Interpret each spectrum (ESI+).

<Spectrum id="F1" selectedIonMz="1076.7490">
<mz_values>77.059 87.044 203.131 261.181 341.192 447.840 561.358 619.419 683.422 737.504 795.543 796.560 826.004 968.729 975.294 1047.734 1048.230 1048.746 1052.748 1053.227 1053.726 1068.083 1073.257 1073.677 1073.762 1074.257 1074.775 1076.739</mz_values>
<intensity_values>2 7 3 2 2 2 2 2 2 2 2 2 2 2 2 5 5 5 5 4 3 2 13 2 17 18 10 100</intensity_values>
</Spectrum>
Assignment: By mass alone: 87.044 C4H7O2+, 77.059 C3H9O2+. Formula: undetermined. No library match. Eluted at 646 s.

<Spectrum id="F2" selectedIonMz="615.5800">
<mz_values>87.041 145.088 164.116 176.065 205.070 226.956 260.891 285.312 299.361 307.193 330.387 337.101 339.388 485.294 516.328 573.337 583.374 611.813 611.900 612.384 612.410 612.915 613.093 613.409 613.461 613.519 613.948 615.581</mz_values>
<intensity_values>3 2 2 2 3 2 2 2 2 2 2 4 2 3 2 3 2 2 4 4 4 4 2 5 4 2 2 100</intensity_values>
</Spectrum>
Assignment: Ion formula probably C38H76N2NaO2+. Another ion of the same compound would help confirm this. Eluted at 650 s.

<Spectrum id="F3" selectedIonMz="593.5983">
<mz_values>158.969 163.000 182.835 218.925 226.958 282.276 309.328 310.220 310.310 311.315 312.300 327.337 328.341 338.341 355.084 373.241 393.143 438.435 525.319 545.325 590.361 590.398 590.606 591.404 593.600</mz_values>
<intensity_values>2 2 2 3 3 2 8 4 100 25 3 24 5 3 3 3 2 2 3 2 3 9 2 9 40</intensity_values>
<ann>"" "" "" "" "" "" "" "" "C20H40NO+" "" "" "C20H43N2O+" "" "" "" "" "" "" "" "" "" "" "" "" "C38H77N2O2+ (precursor)"</ann>
</Spectrum>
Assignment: Tentatively CCCCCCCCCCCCCCCCCC(=O)NCCNC(=O)CCCCCCCCCCCCCCCCC or a related isomer (C38H76N2O2, [M+H]+). A better scan would help confirm this. Eluted at 654 s.
Structure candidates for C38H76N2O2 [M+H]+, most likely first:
- CCCCCCCCCCCCCCCCCC(=O)NCCNC(=O)CCCCCCCCCCCCCCCCC, p=62%
- CC(C)CCCCCCCCCCCCCCC(=O)NCCNC(=O)CCCCCCCCCCCCCCC(C)C, p=7%
- something else, p=31%

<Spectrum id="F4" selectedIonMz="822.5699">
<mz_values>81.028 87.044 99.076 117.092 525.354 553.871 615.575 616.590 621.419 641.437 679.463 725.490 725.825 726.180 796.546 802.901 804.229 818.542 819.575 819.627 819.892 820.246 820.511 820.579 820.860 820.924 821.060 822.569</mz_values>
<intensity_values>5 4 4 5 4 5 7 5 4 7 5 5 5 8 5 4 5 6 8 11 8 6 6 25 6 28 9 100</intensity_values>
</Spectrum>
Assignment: By mass alone: 87.044 C4H7O2+. Formula: undetermined. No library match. Eluted at 655 s.

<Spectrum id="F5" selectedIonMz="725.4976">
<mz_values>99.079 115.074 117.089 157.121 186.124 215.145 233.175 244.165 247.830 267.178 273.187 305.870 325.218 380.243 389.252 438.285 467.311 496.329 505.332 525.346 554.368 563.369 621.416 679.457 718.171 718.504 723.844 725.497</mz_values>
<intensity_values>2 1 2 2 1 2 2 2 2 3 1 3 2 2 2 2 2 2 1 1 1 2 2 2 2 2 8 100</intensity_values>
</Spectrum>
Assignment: Losses from the precursor: C2H6O to 679.457. Formula: undetermined. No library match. Eluted at 659 s.

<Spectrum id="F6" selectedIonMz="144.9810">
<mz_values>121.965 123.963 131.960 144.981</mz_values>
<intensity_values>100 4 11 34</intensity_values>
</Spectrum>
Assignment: Reads as inorganic or metal-containing ion. Eluted at 661 s.

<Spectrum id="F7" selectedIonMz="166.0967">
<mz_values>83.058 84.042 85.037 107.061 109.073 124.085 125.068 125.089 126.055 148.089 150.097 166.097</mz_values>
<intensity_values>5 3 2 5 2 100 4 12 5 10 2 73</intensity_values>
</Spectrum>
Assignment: Ion formula probably C8H12N3O+. A better scan would help confirm this. Much of the strong signal is not assigned to this ion. Eluted at 662 s.

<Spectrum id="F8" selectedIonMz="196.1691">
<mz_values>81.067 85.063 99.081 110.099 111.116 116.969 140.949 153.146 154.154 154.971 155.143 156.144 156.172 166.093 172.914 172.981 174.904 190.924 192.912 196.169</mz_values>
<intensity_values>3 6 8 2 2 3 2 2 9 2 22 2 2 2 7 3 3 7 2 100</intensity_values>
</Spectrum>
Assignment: Composition C12H22NO+; not identified further. A better scan would help confirm this. Eluted at 663 s.

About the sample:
Source: Homo sapiens
Instrument: maXis
Study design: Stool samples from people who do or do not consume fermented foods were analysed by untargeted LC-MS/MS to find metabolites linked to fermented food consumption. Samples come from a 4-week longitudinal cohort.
Material: feces
Project: Danone fermentation study
Accession: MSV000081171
